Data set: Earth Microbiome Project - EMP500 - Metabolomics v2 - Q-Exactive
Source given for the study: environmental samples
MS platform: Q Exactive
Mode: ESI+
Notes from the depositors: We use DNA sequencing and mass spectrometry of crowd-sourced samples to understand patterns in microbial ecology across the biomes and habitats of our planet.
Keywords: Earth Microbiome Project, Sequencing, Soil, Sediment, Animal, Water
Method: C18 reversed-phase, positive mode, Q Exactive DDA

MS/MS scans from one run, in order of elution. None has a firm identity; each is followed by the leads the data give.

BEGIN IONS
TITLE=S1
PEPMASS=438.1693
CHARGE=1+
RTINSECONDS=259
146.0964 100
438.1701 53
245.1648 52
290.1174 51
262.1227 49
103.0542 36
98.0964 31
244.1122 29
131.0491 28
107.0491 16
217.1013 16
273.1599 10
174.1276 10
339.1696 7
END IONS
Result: Formula candidates: C20H28N3O6S+ 0.75. If right, neutral C20H27N3O6S, [M+H]+. Under C20H28N3O6S+: main product ions: 339.1696 C20H23N2O3+, 273.1599 C16H21N2O2+, 245.1648 C15H21N2O+, 174.1276 C12H16N+, 146.0964 C10H12N+, 131.0491 C9H7O+, 107.0491 C7H7O+, 103.0542 C8H7+, 98.0964 C6H12N+.

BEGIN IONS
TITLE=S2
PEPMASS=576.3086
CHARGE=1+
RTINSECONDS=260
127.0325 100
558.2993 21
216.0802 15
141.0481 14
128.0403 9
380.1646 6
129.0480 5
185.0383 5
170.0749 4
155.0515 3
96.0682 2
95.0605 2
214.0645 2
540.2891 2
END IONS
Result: Formula candidates: C30H46N3O6S+ 0.14. Mass differences fit H2O to 558.2993.

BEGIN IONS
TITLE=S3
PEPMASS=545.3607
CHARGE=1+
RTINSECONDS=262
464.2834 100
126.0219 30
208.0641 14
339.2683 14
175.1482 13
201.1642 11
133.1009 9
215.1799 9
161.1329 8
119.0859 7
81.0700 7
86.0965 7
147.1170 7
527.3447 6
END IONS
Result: C28H53N2O6S+; most likely C28H49NO6S as [M+NH4]+. No structure assigned. (p = 0.89).
Fragment ions: 464.2834 C26H42NO4S+ (loss of C2H11NO2); 215.1799 C16H23+; 208.0641 C7H14NO4S+; 201.1642 C15H21+; 175.1482 C13H19+; 161.1329 C12H17+; 147.1170 C11H15+; 133.1009 C10H13+; 126.0219 C2H8NO3S+; 119.0859 C9H11+; 86.0965 C5H12N+; 81.0700 C6H9+
Possible structures for C28H49NO6S [M+NH4]+ (probability): CCOC1CCC2(C)C(C1)CC(O)C1C2CCC2(C)C(C(C)CCC(=O)NCCS(=O)(=O)O)CCC12: 0.07; CCOC1CC2CC(O)CCC2(C)C2CCC3(C)C(C(C)CCC(=O)NCCS(=O)(=O)O)CCC3C12: 0.06; CCOS(=O)(=O)CCNC(=O)CCC(C)C1CCC2C3C(O)CC4CC(O)CCC4(C)C3CCC12C: 0.05; COC1CCC2(C)C(C1)CC(OC)C1C2CCC2(C)C(C(C)CCC(=O)NCCS(=O)(=O)O)CCC12: 0.03; something else: 0.79

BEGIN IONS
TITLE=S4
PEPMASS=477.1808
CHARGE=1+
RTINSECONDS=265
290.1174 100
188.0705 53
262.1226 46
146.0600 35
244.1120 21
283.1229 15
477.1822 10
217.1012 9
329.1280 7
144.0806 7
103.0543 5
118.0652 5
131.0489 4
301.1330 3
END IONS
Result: Tentative composition C30H25N2O4+. (p = 0.52).
Fragment ions: 477.1822 C30H25N2O4+ precursor; 329.1280 C21H17N2O2+; 290.1174 C19H16NO2+; 283.1229 C20H15N2+; 262.1226 C18H16NO+; 244.1120 C18H14N+; 217.1012 C17H13+; 188.0705 C11H10NO2+; 146.0600 C9H8NO+; 144.0806 C10H10N+; 131.0489 C9H7O+; 118.0652 C8H8N+; 103.0543 C8H7+

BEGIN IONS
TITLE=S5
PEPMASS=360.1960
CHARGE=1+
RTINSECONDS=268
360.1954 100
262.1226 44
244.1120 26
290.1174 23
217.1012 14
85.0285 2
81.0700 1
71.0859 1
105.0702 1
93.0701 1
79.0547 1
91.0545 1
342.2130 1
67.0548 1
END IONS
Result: Tentative composition C24H26NO2+. (p = 0.56).
Fragment ions: 360.1954 C24H26NO2+ precursor; 290.1174 C19H16NO2+ (loss of C5H10); 262.1226 C18H16NO+ (loss of C6H10O); 244.1120 C18H14N+; 217.1012 C17H13+; 85.0285 C4H5O2+

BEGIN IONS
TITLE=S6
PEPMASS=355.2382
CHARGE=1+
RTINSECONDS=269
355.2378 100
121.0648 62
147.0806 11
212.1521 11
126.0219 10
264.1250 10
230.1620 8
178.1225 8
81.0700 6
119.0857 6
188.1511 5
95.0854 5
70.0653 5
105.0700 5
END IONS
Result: Tentative composition C22H31N2O2+. (p = 0.54).
Fragment ions: 355.2378 C22H31N2O2+ precursor; 178.1225 C11H16NO+; 147.0806 C10H11O+; 121.0648 C8H9O+; 119.0857 C9H11+; 105.0700 C8H9+; 95.0854 C7H11+; 81.0700 C6H9+; 70.0653 C4H8N+

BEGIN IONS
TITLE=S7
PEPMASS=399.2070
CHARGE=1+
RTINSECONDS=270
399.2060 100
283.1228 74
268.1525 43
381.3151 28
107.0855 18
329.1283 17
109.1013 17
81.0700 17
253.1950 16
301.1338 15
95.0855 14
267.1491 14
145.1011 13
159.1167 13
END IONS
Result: Small ions: 159.1167 C12H15+, 145.1011 C11H13+, 109.1013 C8H13+, 107.0855 C8H11+, 95.0855 C7H11+, 81.0700 C6H9+.

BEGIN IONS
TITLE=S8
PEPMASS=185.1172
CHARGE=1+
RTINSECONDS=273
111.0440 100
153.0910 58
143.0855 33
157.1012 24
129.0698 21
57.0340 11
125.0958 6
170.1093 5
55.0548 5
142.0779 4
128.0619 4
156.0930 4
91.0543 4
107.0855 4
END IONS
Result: C10H17O3+; most likely C10H16O3 as [M+H]+. No structure assigned. (p = 0.77).
Fragment ions: 153.0910 C9H13O2+ (loss of CH4O); 125.0958 C8H13O+ (loss of C2H4O2); 111.0440 C6H7O2+ (loss of C4H10O); 57.0340 C3H5O+; 55.0548 C4H7+
Possible structures for C10H16O3 [M+H]+ (probability): methyl 2-oxo-5-propan-2-ylcyclopentane-1-carboxylate, COC(=O)C1C(=O)CCC1C(C)C: 0.07; 1-(3,4-dihydro-2H-pyran-5-yl)-4-methoxybutan-1-one, COCCCC(=O)C1=COCCC1: 0.04; something else: 0.89
